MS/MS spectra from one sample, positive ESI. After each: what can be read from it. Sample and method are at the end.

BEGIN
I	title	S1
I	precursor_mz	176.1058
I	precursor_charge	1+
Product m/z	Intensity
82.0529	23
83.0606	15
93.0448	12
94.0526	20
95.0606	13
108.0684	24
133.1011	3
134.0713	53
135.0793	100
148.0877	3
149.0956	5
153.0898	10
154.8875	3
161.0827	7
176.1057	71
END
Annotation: By mass alone: 134.0713 C7H8N3+. No formula scored well. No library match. It comes off at 0.4 min.

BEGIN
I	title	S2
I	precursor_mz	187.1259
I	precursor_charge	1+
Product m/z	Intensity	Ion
55.0548	7	C4H7+
66.0889	7
67.0549	6	C5H7+
81.0700	9	C6H9+
83.0857	16	C6H11+
88.0218	100	C3H6NS+ (loss of C6H13N)
95.0855	6	C7H11+ (loss of C2H8N2S)
99.0442	9
99.0808	12
105.8672	8
123.0805	14
141.0909	11
171.0604	8
187.1271	44	precursor
END
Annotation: [M+H]+ of C9H18N2S; best candidate, uncertain: 3-cyclohexyl-1,1-dimethylthiourea, CN(C)C(=S)NC1CCCCC1. Confidence 0.62. It comes off at 0.5 min.
Ranked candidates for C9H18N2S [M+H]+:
  3-cyclohexyl-1,1-dimethylthiourea, CN(C)C(=S)NC1CCCCC1, p=0.62
  something else, p=0.38

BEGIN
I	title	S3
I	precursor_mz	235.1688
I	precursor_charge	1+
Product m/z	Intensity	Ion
57.0706	12	C4H9+
60.0883	3
67.0545	4	C5H7+
81.0701	5	C6H9+
88.0216	7
89.1057	4
95.0854	4	C7H11+
97.9266	3
98.0740	3
105.8497	3
119.8897	3
135.0915	3
179.1065	26	C11H15O2+ (loss of C4H8)
188.9305	3
235.1693	100	precursor
END
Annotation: Likely formula C15H22O2 ([M+H]+, ion C15H23O2+). A better scan would help confirm this. Confidence 0.82. It comes off at 0.5 min.
Ranked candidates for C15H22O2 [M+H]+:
  3,5-Ditert-butyl-4-hydroxybenzaldehyde, CC(C)(C)c1cc(C=O)cc(C(C)(C)C)c1O, p=0.31
  3,5-Di-tert-butylsalicylaldehyde, CC(C)(C)c1cc(C=O)c(O)c(C(C)(C)C)c1, p=0.05
  something else, p=0.64

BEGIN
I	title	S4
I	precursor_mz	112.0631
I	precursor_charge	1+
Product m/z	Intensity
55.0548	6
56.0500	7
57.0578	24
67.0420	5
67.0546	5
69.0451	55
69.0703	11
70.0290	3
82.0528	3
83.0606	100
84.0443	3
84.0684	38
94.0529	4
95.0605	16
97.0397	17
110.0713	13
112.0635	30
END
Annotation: Precursor loses CO to 84.0684. By mass alone: 97.0397 C4H5N2O+, 95.0605 C5H7N2+, 83.0606 C4H7N2+, 69.0451 C3H5N2+, 56.0500 C3H6N+, 55.0548 C4H7+. No formula scored well. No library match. It comes off at 0.5 min.

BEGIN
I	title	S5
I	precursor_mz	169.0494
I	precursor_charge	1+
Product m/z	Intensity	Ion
55.0548	7	C4H7+
57.0341	6	C3H5O+
57.0704	15
67.0546	16	C5H7+
72.0448	19
81.0338	6	C5H5O+ (loss of C3H4O3)
81.0701	40	C6H9+ (loss of C2O4)
95.0856	46
109.0286	38	C6H5O2+ (loss of C2H4O2)
109.0649	28
109.1013	21
111.0442	20	C6H7O2+ (loss of C2H2O2)
123.0807	27
123.1171	6
125.0597	15	C7H9O2+ (loss of CO2)
126.0314	22	C6H6O3+•
137.0237	7	C7H5O3+ (loss of CH4O)
141.0547	100	C7H9O3+ (loss of CO)
151.0756	12
154.0263	52	C7H6O4+•
155.0344	34	C7H7O4+ (loss of CH2)
169.0497	79	precursor
END
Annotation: Likely formula C8H8O4 ([M+H]+, ion C8H9O4+). Confidence 0.80. It comes off at 0.5 min.
Ranked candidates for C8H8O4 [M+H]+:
  2,6-Dimethoxyquinone, COC1=CC(=O)C=C(OC)C1=O, p=0.22
  4,5-dimethoxycyclohexa-3,5-diene-1,2-dione, COC1=CC(=O)C(=O)C=C1OC, p=0.20
  2,5-Dimethoxy-1,4-benzoquinone, COC1=CC(=O)C(OC)=CC1=O, p=0.11
  2,3-Dimethoxy-1,4-benzoquinone, COC1=C(OC)C(=O)C=CC1=O, p=0.06
  3,5-dimethoxycyclohexa-3,5-diene-1,2-dione, COC1=CC(=O)C(=O)C(OC)=C1, p=0.04
  something else, p=0.37

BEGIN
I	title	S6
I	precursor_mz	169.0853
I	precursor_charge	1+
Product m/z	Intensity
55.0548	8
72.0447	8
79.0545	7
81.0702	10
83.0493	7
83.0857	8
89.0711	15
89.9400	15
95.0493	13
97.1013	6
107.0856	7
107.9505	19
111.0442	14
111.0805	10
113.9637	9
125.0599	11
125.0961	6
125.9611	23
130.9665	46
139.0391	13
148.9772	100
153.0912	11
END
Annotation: Ion formula probably C9H13O3+. Some main peaks are unassigned, so the spectrum may be mixed. It comes off at 0.5 min.

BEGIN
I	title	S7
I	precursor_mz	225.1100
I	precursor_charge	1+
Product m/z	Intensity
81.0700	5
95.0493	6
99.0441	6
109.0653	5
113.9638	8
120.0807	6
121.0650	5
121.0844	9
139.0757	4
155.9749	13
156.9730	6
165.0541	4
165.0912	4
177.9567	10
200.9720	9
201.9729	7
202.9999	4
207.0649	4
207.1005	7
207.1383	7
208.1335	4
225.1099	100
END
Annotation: Precursor loses H2O to 207.1005. By mass alone: 120.0807 C8H10N+, 99.0441 C5H7O2+, 81.0700 C6H9+. No formula scored well. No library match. It comes off at 0.6 min.

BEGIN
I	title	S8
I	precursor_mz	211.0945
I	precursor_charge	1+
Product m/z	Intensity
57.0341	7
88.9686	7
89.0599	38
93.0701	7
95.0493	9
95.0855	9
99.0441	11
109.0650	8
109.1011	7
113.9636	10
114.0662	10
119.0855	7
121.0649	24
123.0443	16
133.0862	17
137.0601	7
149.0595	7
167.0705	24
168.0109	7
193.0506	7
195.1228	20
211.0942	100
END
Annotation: By mass alone: 133.0862 C6H13O3+, 119.0855 C9H11+, 114.0662 C4H8N3O+, 109.1011 C8H13+, 99.0441 C5H7O2+, 95.0855 C7H11+, 89.0599 C4H9O2+, 57.0341 C3H5O+. Candidate ion formulas, none certain: C9H16NaO4+, score 0.11. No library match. It comes off at 0.6 min.

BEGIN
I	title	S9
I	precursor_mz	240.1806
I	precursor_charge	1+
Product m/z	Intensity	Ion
89.0598	62	C4H9O2+
107.0704	6	C4H11O3+
133.0860	37
151.0966	5	C6H15O4+ (loss of C4H11NO)
177.1123	7	C8H17O4+ (loss of C2H9NO)
195.1228	100	C8H19O5+ (loss of C2H7N)
END
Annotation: Likely 3,6,9,12-Tetraoxatetradecan-1-ol, CCOCCOCCOCCOCCO (C10H22O5, [M+NH4]+). Confidence 0.73. It comes off at 0.6 min.
Ranked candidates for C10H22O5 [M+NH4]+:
  3,6,9,12-Tetraoxatetradecan-1-ol, CCOCCOCCOCCOCCO, p=0.73
  something else, p=0.27

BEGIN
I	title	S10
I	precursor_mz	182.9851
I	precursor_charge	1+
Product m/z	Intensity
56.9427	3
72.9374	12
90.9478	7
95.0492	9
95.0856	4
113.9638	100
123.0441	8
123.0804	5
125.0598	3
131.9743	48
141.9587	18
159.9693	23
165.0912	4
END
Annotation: Reads as iron adduct ion (FeC5H7N2O2+). Confidence 0.93. It comes off at 0.6 min.

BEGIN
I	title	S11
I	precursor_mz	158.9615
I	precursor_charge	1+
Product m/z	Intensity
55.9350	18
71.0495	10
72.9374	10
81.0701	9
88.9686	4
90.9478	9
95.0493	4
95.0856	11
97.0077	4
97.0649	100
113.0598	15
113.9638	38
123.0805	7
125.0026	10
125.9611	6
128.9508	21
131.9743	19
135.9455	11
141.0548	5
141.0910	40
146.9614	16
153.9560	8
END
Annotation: Likely inorganic or metal-containing ion. Confidence 0.80. It comes off at 0.6 min.

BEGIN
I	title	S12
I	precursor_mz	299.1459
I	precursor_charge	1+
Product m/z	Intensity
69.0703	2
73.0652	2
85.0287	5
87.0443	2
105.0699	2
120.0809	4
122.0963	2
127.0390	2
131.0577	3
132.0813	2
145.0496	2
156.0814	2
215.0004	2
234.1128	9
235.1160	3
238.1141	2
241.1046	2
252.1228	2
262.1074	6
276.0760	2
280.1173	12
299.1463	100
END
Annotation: By mass alone: 122.0963 C8H12N+, 105.0699 C8H9+, 87.0443 C4H7O2+, 85.0287 C4H5O2+, 73.0652 C4H9O+, 69.0703 C5H9+. No formula scored well. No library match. It comes off at 0.6 min.

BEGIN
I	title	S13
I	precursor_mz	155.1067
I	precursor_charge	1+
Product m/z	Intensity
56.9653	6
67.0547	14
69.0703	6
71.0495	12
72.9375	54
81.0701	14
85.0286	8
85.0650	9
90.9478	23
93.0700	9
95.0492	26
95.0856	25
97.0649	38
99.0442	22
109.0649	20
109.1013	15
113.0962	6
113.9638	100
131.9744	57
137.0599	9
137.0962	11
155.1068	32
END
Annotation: Likely formula C9H14O2 ([M+H]+, ion C9H15O2+). Some main peaks are unassigned, so the spectrum may be mixed. It comes off at 0.6 min.

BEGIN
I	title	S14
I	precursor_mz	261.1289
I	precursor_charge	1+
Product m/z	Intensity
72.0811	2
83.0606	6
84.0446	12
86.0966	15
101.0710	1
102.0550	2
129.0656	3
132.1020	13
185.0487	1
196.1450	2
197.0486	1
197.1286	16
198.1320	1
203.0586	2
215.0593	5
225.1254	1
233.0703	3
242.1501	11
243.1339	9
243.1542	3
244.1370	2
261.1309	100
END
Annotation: By mass alone: 86.0966 C5H12N+, 84.0446 C4H6NO+, 83.0606 C4H7N2+, 72.0811 C4H10N+. No formula scored well. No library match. It comes off at 0.6 min.

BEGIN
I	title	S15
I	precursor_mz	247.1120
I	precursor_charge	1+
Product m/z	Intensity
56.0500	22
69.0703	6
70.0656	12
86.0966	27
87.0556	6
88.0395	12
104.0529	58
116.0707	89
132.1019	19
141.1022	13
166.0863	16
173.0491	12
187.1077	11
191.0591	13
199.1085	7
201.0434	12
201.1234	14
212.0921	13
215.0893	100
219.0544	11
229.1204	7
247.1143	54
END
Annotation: By mass alone: 132.1019 C6H14NO2+, 116.0707 C5H10NO2+, 88.0395 C3H6NO2+, 87.0556 C3H7N2O+, 86.0966 C5H12N+, 70.0656 C4H8N+, 69.0703 C5H9+, 56.0500 C3H6N+. No formula scored well. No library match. It comes off at 0.6 min.

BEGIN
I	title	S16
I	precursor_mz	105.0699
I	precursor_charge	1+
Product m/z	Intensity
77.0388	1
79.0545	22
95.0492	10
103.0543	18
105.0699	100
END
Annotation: Composition C8H9+; not identified further. It comes off at 0.6 min.

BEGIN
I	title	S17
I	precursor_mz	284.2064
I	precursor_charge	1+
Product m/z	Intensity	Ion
89.0598	82	C4H9O2+
95.0492	3
105.0700	20	C8H9+
114.0664	6
133.0860	63	C6H13O3+
134.0967	11
137.0460	15
138.0222	6
151.0964	4
157.0174	4
177.1124	10
195.1227	4
239.1491	100	C10H23O6+ (loss of C2H7N)
240.1530	4
248.1288	4
266.1382	47
END
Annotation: Likely formula C12H26O6 ([M+NH4]+, ion C12H30NO6+). Likely class: Organooxygen compounds. A better scan would help confirm this. Confidence 0.86. It comes off at 0.6 min.
Ranked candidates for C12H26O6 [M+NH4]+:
  3,6,9,12,15-Pentaoxaheptadecan-1-ol, CCOCCOCCOCCOCCOCCO, p=0.49
  something else, p=0.51

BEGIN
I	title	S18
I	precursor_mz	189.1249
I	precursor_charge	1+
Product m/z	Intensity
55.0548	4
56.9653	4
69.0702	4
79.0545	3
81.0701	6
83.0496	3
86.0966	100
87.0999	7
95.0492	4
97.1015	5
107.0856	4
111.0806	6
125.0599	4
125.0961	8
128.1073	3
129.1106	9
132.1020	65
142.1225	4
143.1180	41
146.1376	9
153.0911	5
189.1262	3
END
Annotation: By mass alone: 143.1180 C7H15N2O+, 132.1020 C6H14NO2+, 111.0806 C7H11O+, 97.1015 C7H13+, 86.0966 C5H12N+, 81.0701 C6H9+. No formula scored well. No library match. It comes off at 0.6 min.

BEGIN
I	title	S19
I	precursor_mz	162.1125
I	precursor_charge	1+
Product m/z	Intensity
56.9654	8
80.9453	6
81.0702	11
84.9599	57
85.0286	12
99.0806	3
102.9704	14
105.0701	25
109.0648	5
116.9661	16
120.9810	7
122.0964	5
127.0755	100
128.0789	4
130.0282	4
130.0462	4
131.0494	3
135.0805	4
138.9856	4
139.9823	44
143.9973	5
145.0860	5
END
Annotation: Likely formula C7H12O3 ([M+NH4]+, ion C7H16NO3+). Some main peaks are unassigned, so the spectrum may be mixed. It comes off at 0.6 min.

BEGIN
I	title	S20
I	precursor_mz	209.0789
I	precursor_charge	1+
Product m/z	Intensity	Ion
55.0184	18	C3H3O+
56.9652	10
59.0498	11	C3H7O+
71.0494	10	C4H7O+
84.9599	56
87.0443	31	C4H7O2+
89.0598	17	C4H9O2+
99.0441	12	C5H7O2+
102.9703	11
103.0391	27	C4H7O3+
109.0648	11	C7H9O+
121.0649	14	C8H9O+ (loss of CH5NaO3)
123.0807	13
143.9968	19
149.0601	20	C9H9O2+ (loss of H5NaO2)
149.0962	12
151.1120	12
163.0966	10
177.0549	22
187.0279	22
205.0388	13
209.0791	100	precursor
END
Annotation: Likely formula C9H14O4 ([M+Na]+, ion C9H14NaO4+). Another ion of the same compound would help confirm this. Confidence 0.87. It comes off at 0.7 min.

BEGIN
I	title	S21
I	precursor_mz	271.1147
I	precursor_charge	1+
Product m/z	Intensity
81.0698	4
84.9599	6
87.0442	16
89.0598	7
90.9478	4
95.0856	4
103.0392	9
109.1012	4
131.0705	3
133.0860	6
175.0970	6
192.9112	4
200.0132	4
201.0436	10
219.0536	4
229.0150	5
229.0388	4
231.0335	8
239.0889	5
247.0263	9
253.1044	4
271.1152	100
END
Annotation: Precursor loses H2O to 253.1044, CH4O to 239.0889. By mass alone: 133.0860 C6H13O3+, 131.0705 C6H11O3+, 109.1012 C8H13+, 103.0392 C4H7O3+, 95.0856 C7H11+, 89.0598 C4H9O2+, 87.0442 C4H7O2+, 81.0698 C6H9+. No formula scored well. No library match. It comes off at 0.7 min.

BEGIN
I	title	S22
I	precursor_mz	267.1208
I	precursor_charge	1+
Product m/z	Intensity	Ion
81.0700	5	C6H9+
84.0446	2
85.0648	2	C5H9O+
93.0700	3	C7H9+
95.0488	4	C6H7O+
95.0855	4	C7H11+
97.0648	5	C6H9O+
99.0440	6	C5H7O2+
105.0700	32	C8H9+
106.0730	5
112.0866	4
121.0650	17	C8H9O+
122.0965	30
123.0804	3
123.0999	6
138.0909	4
152.0575	6
191.1060	4	C12H15O2+ (loss of H5NaO3)
209.0789	9	C9H14NaO4+ (loss of C3H6O)
209.1168	4	C12H17O3+ (loss of H3NaO2)
249.1495	4
267.1198	100	precursor
END
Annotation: Ion formula probably C12H20NaO5+. A better scan would help confirm this. Confidence 0.75. It comes off at 0.7 min.

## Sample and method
Source: Homo sapiens
Mass spectrometer: Q Exactive
Clinical group: healthy
Extract: ethanol-water (9:1)
Material: vagina
Method: C18 positive ESI, Q Exactive
Dataset: Amerindians UrbanizationGradient
